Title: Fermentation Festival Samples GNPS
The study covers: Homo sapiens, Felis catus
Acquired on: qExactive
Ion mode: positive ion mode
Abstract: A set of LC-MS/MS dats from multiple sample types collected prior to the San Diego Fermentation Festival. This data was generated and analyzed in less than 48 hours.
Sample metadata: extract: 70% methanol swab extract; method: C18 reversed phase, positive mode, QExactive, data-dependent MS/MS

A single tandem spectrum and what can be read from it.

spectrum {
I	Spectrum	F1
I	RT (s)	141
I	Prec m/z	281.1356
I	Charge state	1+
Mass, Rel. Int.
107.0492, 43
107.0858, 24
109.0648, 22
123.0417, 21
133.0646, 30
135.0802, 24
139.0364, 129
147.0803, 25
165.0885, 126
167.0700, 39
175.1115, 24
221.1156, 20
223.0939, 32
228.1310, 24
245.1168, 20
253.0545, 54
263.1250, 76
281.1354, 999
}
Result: Small ions: 109.0648 C7H9O+, 107.0858 C8H11+.
